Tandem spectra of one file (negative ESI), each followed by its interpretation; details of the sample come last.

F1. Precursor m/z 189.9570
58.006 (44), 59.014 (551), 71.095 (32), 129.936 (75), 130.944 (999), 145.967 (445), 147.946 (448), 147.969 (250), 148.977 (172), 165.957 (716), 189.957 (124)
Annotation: Likely inorganic or metal-containing ion.

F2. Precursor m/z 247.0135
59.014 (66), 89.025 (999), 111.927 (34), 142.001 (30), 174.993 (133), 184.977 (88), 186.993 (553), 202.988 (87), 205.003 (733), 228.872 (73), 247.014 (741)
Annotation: Neutral losses: C2H2O to 205.003, C2H4O2 to 186.993. Candidate ion formulas, none certain: C5H13O7P2-, score 0.53. If right, neutral C5H14O7P2, [M-H]-. Under C5H13O7P2-: peaks explained: 205.003 C3H11O6P2-, 202.988 C3H9O6P2-, 186.993 C3H9O5P2-, 184.977 C3H7O5P2-, 174.993 C2H9O5P2-, 89.025 C3H5O3-, 59.014 C2H3O2-.

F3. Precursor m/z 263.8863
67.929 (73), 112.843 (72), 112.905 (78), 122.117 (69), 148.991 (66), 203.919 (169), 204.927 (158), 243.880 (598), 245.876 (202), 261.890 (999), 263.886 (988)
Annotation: Likely inorganic or metal-containing ion.

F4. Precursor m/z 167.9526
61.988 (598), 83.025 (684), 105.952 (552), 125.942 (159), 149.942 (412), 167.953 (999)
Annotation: Tentative composition C3H3ClNO3S-.
Peak formulas, by exact mass: 167.953 C3H3ClNO3S- (precursor); 149.942 C3HClNO2S- loss of H2O; 125.942 CHClNO2S- loss of C2H2O; 105.952 C2HClNS- loss of CH2O3

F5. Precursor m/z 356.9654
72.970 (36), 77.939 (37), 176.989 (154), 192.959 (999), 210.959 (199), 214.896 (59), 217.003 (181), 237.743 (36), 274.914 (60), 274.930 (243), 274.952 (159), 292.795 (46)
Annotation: Likely inorganic or metal-containing ion.

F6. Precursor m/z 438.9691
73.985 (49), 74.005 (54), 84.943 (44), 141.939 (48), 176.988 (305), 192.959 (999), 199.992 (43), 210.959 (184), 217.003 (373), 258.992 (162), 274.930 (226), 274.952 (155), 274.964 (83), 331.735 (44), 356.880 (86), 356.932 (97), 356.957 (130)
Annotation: Likely inorganic or metal-containing ion.

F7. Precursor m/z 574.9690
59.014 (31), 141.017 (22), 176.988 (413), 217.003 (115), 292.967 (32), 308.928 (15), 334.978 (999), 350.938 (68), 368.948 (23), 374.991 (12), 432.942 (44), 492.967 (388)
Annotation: Likely inorganic or metal-containing ion.

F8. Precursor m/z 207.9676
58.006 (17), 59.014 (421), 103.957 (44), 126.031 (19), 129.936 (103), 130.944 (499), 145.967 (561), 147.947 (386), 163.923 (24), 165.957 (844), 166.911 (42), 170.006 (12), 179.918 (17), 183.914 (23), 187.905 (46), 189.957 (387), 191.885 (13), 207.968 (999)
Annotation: Likely inorganic or metal-containing ion.

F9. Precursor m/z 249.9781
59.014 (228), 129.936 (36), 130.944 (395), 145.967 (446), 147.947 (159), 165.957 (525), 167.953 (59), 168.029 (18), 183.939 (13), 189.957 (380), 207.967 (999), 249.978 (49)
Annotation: Likely inorganic or metal-containing ion.

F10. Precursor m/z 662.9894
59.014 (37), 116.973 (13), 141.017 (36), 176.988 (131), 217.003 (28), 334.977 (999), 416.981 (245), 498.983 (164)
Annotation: Likely inorganic or metal-containing ion.

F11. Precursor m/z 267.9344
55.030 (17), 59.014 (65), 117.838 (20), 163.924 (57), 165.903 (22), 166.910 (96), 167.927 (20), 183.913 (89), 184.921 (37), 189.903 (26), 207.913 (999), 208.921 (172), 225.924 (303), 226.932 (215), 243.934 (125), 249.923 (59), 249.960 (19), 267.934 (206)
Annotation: Neutral losses: C2H2O to 225.924, C2H4O2 to 207.913.

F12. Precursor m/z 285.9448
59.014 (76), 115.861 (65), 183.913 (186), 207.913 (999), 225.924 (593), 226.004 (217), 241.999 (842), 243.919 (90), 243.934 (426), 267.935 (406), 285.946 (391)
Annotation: Likely inorganic or metal-containing ion.

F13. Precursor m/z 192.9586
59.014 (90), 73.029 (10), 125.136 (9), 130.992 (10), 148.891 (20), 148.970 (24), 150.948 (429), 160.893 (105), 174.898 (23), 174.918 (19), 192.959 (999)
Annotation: Likely inorganic or metal-containing ion.

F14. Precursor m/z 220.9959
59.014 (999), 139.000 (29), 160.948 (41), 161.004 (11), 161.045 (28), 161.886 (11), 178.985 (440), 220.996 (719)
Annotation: Neutral losses: C2H2O to 178.985.

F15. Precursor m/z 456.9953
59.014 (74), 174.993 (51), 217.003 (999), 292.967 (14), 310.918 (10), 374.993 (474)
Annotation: Likely metal adduct ion.

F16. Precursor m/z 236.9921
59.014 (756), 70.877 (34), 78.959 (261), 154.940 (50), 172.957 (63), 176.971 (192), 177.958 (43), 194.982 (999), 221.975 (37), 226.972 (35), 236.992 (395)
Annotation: Likely inorganic or metal-containing ion.

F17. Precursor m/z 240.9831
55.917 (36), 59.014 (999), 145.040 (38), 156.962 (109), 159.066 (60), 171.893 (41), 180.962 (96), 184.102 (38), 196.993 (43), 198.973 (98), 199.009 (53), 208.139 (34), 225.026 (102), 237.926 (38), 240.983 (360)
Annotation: Candidate ion formulas, none certain: C11H7Cl2O2-, score 0.50. If right, neutral C11H8Cl2O2, [M-H]-. Under C11H7Cl2O2-: fragments: 198.973 C9H5Cl2O-, 196.993 C10H7Cl2-, 180.962 C9H3Cl2-, 156.962 C7H3Cl2-, 59.014 C2H3O2-.

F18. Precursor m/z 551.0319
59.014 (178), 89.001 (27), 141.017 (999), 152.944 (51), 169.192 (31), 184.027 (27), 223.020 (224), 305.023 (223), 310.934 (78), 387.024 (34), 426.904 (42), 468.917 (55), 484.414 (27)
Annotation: Likely salt cluster ion: C14H21O14Na6-.

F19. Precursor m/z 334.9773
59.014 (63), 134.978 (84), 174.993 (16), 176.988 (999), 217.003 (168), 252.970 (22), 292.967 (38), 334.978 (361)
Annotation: Candidate ion formulas, none certain: C8H9N4O5P2S-, score 0.13; C10H9Cl2N4O3S-, score 0.13.

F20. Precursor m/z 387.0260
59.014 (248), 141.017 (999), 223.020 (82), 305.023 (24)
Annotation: Likely salt cluster ion: C10H15O10Na4-.

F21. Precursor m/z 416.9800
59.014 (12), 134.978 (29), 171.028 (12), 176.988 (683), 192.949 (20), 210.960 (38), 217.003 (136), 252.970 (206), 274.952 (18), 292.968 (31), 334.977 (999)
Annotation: Likely inorganic or metal-containing ion.

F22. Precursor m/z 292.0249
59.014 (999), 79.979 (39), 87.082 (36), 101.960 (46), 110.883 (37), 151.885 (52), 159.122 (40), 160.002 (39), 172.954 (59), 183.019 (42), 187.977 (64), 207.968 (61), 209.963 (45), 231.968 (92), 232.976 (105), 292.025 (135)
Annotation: Candidate ion formulas, none certain: C8H10N3O7S-, score 0.09.

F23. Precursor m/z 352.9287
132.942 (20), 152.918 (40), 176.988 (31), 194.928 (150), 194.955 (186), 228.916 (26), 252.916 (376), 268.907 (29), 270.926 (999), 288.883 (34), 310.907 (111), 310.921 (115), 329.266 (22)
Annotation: Likely inorganic or metal-containing ion.

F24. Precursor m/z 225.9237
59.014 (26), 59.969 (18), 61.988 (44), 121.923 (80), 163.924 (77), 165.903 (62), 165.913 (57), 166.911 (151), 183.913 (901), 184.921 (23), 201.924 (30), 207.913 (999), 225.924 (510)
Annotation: Neutral losses: H2O to 207.913, C2H2O to 183.913.

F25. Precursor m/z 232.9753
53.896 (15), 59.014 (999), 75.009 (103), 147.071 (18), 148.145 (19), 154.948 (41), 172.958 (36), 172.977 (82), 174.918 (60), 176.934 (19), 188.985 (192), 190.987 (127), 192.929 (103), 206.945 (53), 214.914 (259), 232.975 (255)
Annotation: Neutral losses: CO2 to 188.985. Candidate ion formulas, none certain: C7H5O7S-, score 0.46.
